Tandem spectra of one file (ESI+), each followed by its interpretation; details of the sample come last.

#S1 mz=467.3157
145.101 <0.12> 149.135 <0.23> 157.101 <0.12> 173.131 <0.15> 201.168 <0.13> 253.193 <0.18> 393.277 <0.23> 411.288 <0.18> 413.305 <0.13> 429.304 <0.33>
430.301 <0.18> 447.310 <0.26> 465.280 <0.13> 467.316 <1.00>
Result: Ion formula probably C30H43O4+. A better scan would help confirm this. Retention time: 286 s.

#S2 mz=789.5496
147.081 <0.07> 264.090 <0.07> 341.248 <0.20>(C23H33O2+) 342.256 <0.06> 344.256 <0.06> 359.265 <0.07> 361.206 <0.06> 361.284 <0.39> 362.280 <0.14>(C23H38O3+•) 379.297 <1.00>(C27H39O+)
380.295 <0.43> 381.301 <0.11> 787.451 <0.07> 789.556 <0.08>(C46H77O10+ (precursor))
Result: Ion formula probably C46H77O10+. A better scan would help confirm this. Confidence 0.78. Retention time: 289 s.
Chance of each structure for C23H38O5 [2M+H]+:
- Norcholic acid, CC(CC(=O)O)C1CCC2C3C(O)CC4CC(O)CCC4(C)C3CC(O)C12C, p=0.27
- Noravicholic acid, CC(CC(=O)O)C1C(O)CC2C3C(O)CC4CC(O)CCC4(C)C3CCC21C, p=0.07
- not listed, p=0.66

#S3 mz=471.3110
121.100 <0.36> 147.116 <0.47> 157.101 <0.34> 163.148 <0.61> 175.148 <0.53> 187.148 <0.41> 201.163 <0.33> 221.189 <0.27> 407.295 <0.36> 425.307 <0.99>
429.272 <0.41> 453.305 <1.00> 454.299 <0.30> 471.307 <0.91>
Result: Ion formula probably C29H43O5+. Retention time: 292 s.

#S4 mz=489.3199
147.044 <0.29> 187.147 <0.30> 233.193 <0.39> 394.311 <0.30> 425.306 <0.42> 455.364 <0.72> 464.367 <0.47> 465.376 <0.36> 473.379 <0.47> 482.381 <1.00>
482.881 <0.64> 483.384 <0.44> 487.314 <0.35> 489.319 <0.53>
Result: Ion formula probably C29H45O6+. Much of the strong signal is not assigned to this ion. Retention time: 292 s.

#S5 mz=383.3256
147.116 <0.04> 175.121 <0.03> 331.219 <0.03> 348.291 <0.30> 349.297 <0.08> 351.221 <0.04> 363.280 <0.04> 365.316 <1.00>(C22H41N2O2+ loss of H2O) 366.320 <0.19> 367.323 <0.05>
381.232 <0.06> 381.259 <0.06> 381.309 <0.04> 383.326 <0.37>(C22H43N2O3+ (precursor))
Result: Ion formula probably C22H43N2O3+. A better scan would help confirm this. Confidence 0.82. Retention time: 293 s.

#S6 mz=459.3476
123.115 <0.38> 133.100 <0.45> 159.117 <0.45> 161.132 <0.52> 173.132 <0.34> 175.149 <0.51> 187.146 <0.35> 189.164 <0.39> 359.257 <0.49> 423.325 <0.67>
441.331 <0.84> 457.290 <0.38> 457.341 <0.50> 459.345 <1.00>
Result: Composition C29H47O4+; not identified further. A better scan would help confirm this. Retention time: 293 s.

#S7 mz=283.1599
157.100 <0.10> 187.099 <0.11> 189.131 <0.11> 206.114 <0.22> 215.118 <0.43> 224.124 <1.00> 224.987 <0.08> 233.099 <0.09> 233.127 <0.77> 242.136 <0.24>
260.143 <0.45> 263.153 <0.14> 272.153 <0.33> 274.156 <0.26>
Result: Mass differences fit HF to 263.153. Formula: undetermined. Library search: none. Retention time: 296 s.

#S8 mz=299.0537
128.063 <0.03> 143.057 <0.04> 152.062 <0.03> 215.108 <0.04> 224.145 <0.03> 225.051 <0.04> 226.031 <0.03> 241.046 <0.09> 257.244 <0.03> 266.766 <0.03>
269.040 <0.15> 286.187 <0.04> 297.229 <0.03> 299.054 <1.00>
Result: Ion formula probably C16H11O6+. A better scan would help confirm this. Retention time: 299 s.

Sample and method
Organism: Mus musculus
Acquired on: maXis
Study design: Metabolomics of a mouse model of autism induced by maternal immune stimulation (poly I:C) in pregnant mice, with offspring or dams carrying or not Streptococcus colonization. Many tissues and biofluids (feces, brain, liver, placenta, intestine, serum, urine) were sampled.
Material: feces
Title: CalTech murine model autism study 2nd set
